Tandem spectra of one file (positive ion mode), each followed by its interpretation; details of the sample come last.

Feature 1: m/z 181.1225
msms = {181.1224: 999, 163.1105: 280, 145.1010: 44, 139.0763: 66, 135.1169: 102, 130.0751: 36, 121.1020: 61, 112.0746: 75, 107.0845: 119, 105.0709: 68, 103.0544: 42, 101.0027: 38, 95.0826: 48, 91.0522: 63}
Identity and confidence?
Ion formula C11H17O2+; adduct and structure open. A better scan would help confirm this. It comes off at 3.3 min.

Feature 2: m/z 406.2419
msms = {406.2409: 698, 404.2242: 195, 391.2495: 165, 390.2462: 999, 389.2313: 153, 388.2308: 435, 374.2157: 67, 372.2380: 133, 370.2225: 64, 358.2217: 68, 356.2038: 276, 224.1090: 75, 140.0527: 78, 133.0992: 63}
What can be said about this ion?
Best ion formula, uncertain: C23H36NO3S+. It comes off at 3.1 min.

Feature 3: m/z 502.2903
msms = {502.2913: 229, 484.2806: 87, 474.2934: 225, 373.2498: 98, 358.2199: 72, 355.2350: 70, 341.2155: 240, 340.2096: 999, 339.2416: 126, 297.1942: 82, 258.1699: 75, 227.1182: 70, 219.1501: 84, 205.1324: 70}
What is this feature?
Formula candidates: C23H46NNaO7P+, score 0.33; C27H40N3O6+, score 0.23. Losses from the precursor: CO to 474.2934. It comes off at 3.2 min.

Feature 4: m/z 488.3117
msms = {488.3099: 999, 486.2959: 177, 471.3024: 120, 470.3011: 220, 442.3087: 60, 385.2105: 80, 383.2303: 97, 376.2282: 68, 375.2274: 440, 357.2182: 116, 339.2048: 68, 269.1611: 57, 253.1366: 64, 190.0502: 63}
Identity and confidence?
Formula candidates: C27H42N3O5+, score 0.83. The first would be C27H41N3O5 as [M+H]+. Assuming C27H42N3O5+: main product ions: 470.3011 C27H40N3O4+, 442.3087 C26H40N3O3+, 385.2105 C22H29N2O4+, 383.2303 C23H31N2O3+, 375.2274 C21H31N2O4+, 357.2182 C21H29N2O3+, 339.2048 C21H27N2O2+, 190.0502 C10H8NO3+. Losses from the precursor: H2O to 470.3011. It comes off at 3.0 min.

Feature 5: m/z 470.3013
msms = {470.2994: (303, "precursor"), 468.2671: 169, 452.2882: (107, "C27H38N3O3+ loss of H2O"), 443.3117: 146, 442.3076: (433, "C26H40N3O3+ loss of CO"), 440.2899: (156, "C26H38N3O3+ loss of CH2O"), 366.2609: 246, 365.2585: (999, "C24H33N2O+"), 311.2112: (346, "C20H27N2O+"), 309.1943: (121, "C20H25N2O+"), 229.1337: (200, "C14H17N2O+"), 228.1196: 108, 227.1184: (209, "C14H15N2O+"), 214.1131: 179}
Annotation?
Best ion formula, uncertain: C27H40N3O4+. Confidence 0.58. It comes off at 3.5 min.
Possible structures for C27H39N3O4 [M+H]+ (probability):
- COc1ccc2[nH]c(CC3CC(C(C)C)C(CNC(=O)CC(C)(C)CC(=O)O)C=C3C)nc2c1, p=20%
- 2-oxo-3(R)-hydroxy-lyngbyatoxin A, C=CC(C)(CCC=C(C)C)c1ccc2c3c1NC(=O)C3(O)CC(CO)NC(=O)C(C(C)C)N2C, p=11%
- 2,3-seco-2,3-dioxo-lyngbyatoxin A, C=CC(C)(CCC=C(C)C)c1ccc2c(c1NC=O)C(=O)CC(CO)NC(=O)C(C(C)C)N2C, p=4%
- not listed, p=65%

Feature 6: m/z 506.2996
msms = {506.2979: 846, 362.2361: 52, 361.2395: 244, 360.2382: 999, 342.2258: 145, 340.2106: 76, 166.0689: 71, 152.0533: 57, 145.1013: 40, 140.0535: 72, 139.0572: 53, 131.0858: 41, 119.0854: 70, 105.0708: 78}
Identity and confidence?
Low-mass fragments fit 119.0854 C9H11+, 105.0708 C8H9+. It comes off at 3.3 min.

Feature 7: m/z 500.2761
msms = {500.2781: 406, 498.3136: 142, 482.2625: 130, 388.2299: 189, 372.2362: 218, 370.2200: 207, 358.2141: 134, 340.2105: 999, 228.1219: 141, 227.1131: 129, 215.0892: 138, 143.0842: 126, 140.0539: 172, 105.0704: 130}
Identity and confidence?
Formula candidates: C23H44NNaO7P+, score 0.22. Losses from the precursor: H2O to 482.2625. Low-mass fragments fit 105.0704 C8H9+. It comes off at 3.4 min.

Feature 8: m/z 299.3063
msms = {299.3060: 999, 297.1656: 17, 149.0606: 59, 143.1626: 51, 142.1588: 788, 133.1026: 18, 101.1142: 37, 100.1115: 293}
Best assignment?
Formula candidates: C18H39N2O+, score 0.60. The first would be C18H38N2O as [M+H]+. Assuming C18H39N2O+: peaks explained: 142.1588 C9H20N+, 100.1115 C6H14N+. It comes off at 3.4 min.

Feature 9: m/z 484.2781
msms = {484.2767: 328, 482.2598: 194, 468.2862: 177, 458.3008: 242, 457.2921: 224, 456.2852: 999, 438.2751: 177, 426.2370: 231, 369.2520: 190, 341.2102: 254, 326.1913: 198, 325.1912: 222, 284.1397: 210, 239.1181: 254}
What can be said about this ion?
Formula candidates: C27H38N3O5+, score 0.15. It comes off at 3.5 min.

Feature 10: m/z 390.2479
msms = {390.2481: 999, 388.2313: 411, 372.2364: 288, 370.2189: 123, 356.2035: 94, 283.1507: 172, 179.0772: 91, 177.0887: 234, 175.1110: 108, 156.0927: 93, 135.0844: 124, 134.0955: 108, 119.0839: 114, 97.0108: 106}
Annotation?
Best ion formula, uncertain: C23H36NO2S+. A better scan would help confirm this. It comes off at 3.1 min.

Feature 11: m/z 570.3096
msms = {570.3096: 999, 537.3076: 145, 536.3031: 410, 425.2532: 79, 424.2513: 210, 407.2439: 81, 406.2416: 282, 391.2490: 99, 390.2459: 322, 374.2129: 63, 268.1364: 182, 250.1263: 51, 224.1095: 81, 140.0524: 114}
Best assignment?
Losses from the precursor: C6H10O4 to 424.2513, C6H12O6 to 390.2459. It comes off at 3.0 min.

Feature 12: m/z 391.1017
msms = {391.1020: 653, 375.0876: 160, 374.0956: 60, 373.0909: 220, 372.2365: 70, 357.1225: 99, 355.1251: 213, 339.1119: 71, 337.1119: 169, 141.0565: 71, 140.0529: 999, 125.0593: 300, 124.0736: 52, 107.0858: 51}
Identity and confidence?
Losses from the precursor: H2O to 373.0909, HCl to 355.1251. Low-mass fragments fit 107.0858 C8H11+. It comes off at 3.5 min.

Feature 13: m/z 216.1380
msms = {216.1383: (999, "precursor"), 188.1426: (229, "C13H18N+ loss of CO"), 161.1362: 77, 158.0684: 56, 157.1025: 75, 140.0530: 77, 139.1079: 50, 129.0554: 79, 112.0757: (113, "C6H10NO+"), 111.0440: 129, 105.0696: (641, "C8H9+"), 103.0524: 116, 97.0993: 77}
What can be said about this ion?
Best ion formula, uncertain: C14H18NO+. A better scan would help confirm this. Confidence 0.81. It comes off at 3.2 min.

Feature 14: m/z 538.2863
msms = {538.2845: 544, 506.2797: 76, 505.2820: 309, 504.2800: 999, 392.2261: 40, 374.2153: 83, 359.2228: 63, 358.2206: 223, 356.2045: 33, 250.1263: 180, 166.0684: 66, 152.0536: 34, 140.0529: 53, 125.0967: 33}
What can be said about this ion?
Best ion formula, uncertain: C28H44NO7S+. It comes off at 3.0 min.

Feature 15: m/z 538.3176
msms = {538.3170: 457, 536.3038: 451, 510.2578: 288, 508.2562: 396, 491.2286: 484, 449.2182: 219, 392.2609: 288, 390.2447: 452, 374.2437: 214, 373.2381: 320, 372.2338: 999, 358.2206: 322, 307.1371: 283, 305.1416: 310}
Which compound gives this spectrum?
Losses from the precursor: C6H10O4 to 392.2609. It comes off at 3.3 min.

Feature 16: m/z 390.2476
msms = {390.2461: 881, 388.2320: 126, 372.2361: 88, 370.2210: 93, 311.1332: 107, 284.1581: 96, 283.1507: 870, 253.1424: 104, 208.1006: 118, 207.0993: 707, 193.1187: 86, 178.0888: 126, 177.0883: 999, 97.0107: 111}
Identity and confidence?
Best ion formula, uncertain: C23H36NO2S+. A better scan would help confirm this. Much of the strong signal is not assigned to this ion. It comes off at 3.0 min.

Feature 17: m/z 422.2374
msms = {422.2357: (181, "precursor"), 405.2287: 224, 404.2272: (999, "C23H34NO3S+ loss of H2O"), 386.2156: (168, "C23H32NO2S+ loss of 2 H2O"), 373.2018: 118, 372.2004: (474, "C22H30NO2S+ loss of CH6O2"), 354.1898: (332, "C22H28NOS+ loss of CH8O3"), 268.1019: (118, "C13H18NO3S+"), 236.0740: (138, "C12H14NO2S+"), 232.0795: (111, "C13H14NOS+"), 208.0788: (271, "C11H14NOS+"), 194.0632: (200, "C10H12NOS+"), 168.0480: (110, "C8H10NOS+"), 152.0531: (200, "C8H10NS+")}
What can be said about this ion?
Best ion formula, uncertain: C23H36NO4S+. Confidence 0.59. It comes off at 3.5 min.

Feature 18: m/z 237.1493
msms = {237.1488: (999, "precursor"), 219.1388: (73, "C14H19O2+ loss of H2O"), 194.1178: 112, 181.0856: (109, "C10H13O3+ loss of C4H8"), 163.0748: (60, "C10H11O2+ loss of C4H10O"), 159.1171: (143, "C12H15+ loss of C2H6O3"), 151.0759: (53, "C9H11O2+ loss of C5H10O"), 144.0920: 82, 137.0593: (56, "C8H9O2+"), 135.0793: (67, "C9H11O+"), 121.0649: (37, "C8H9O+"), 117.0697: (47, "C9H9+"), 109.0657: (115, "C7H9O+"), 105.0696: (71, "C8H9+")}
Identity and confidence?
Ion C14H21O3+, likely [M+H]+ of C14H20O3; structure open. Confidence 0.84. It comes off at 3.0 min.

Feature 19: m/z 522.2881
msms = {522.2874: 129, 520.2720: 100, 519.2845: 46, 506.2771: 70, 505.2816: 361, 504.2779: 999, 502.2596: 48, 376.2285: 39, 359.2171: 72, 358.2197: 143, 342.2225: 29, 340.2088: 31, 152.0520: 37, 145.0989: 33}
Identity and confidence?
Formula candidates: C26H45NNaO6S+, score 0.31. Losses from the precursor: H2O to 504.2779. It comes off at 3.0 min.

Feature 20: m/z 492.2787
msms = {492.2789: (999, "precursor"), 490.2592: 21, 348.2198: (20, "C17H34NO4S+"), 347.2239: 108, 346.2208: (392, "C21H32NOS+"), 328.2086: (53, "C21H30NS+"), 260.1472: (34, "C16H22NS+"), 181.0922: 27, 166.0680: (30, "C9H12NS+"), 152.0524: (35, "C8H10NS+"), 145.1005: (19, "C11H13+"), 140.0526: (32, "C7H10NS+"), 131.0853: (34, "C10H11+"), 117.0704: (22, "C9H9+")}
Which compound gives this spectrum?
Best ion formula, uncertain: C27H42NO5S+. Confidence 0.81. It comes off at 3.2 min.

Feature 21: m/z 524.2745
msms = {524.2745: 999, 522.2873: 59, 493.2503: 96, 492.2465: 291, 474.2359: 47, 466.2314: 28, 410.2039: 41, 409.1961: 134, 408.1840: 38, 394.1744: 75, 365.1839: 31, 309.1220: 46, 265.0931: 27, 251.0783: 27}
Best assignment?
Losses from the precursor: CH4O to 492.2465. It comes off at 3.1 min.

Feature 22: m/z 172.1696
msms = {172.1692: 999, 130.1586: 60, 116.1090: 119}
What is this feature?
Ion formula C10H22NO+; adduct and structure open. A better scan would help confirm this. It comes off at 3.4 min.

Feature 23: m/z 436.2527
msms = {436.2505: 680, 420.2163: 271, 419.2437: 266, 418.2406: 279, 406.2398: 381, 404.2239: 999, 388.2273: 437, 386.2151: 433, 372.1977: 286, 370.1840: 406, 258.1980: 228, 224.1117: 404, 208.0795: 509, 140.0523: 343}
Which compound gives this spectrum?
Losses from the precursor: H2O to 418.2406, CH2O to 406.2398, CH4O to 404.2239. It comes off at 3.1 min.

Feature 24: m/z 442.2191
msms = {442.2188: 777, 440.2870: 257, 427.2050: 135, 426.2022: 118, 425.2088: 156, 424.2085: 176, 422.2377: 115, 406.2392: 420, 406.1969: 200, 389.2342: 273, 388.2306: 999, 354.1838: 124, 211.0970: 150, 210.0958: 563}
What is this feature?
Losses from the precursor: H2O to 424.2085, 2 H2O to 406.1969. It comes off at 3.1 min.

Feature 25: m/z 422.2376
msms = {422.2362: (172, "precursor"), 405.2299: 176, 404.2266: (999, "C23H34NO3S+ loss of H2O"), 386.2147: (159, "C23H32NO2S+ loss of 2 H2O"), 373.2012: 110, 372.2001: (490, "C22H30NO2S+ loss of CH6O2"), 354.1890: (285, "C22H28NOS+ loss of CH8O3"), 268.1010: (103, "C13H18NO3S+"), 232.0797: (100, "C13H14NOS+"), 208.0801: (326, "C11H14NOS+"), 194.0646: (153, "C10H12NOS+"), 154.0688: (99, "C8H12NS+"), 153.0606: (119, "C8H11NS+•"), 152.0535: (348, "C8H10NS+")}
Identity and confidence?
Best ion formula, uncertain: C23H36NO4S+. Confidence 0.59. It comes off at 3.5 min.

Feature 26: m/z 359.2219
msms = {359.2188: (490, "precursor"), 341.2101: (137, "C22H29O3+ loss of H2O"), 190.0919: 63, 189.0914: (430, "C12H13O2+"), 171.0779: 56, 161.0957: (156, "C11H13O+"), 146.0720: (112, "C10H10O+•"), 143.0850: (116, "C11H11+"), 133.1011: (173, "C10H13+"), 128.0612: 76, 127.1113: (59, "C8H15O+"), 110.1030: 96, 109.1009: (999, "C8H13+"), 105.0701: (78, "C8H9+")}
What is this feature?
Ion C22H31O4+, likely [M+H]+ of C22H30O4; structure open. Confidence 0.83. It comes off at 3.4 min.
Possible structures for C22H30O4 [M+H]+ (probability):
- CC(C=CC=C(C)C(=O)CC12OC1(C)CC(O)CC2(C)C)=CC=CC=O (in silico), p=11%
- not listed, p=89%

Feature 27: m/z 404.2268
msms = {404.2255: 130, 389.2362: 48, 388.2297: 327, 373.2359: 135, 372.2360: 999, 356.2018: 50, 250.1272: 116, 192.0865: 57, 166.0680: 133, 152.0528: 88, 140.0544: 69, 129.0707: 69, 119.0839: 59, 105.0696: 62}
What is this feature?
Low-mass fragments fit 129.0707 C10H9+, 105.0696 C8H9+. It comes off at 3.5 min.

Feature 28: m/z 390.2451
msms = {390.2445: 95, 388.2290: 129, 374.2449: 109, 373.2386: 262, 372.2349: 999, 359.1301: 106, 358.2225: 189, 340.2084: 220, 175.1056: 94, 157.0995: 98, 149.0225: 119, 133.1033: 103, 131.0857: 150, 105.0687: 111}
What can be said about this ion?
Formula candidates: C17H37NNaO7+, score 0.37. Losses from the precursor: H2O to 372.2349. Low-mass fragments fit 131.0857 C10H11+. It comes off at 3.4 min.

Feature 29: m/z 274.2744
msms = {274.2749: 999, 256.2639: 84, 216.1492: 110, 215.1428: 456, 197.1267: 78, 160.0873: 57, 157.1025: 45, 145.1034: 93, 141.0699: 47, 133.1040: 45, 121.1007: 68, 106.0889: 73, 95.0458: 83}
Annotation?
Ion formula C16H36NO2+; adduct and structure open. It comes off at 3.3 min.

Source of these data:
Sample origin: Cyanobacteria
MS platform: maXis
Study design: A library of fractions from cyanobacterial collections was profiled by LC-MS/MS for natural product discovery on plates 32, 33 and 34. Runs are fractions of different collections plus solvent blanks; no experimental groups are compared.
Dataset: Cyanobacteria Plate 32 33 34
Tags: cyanobacterial extracts
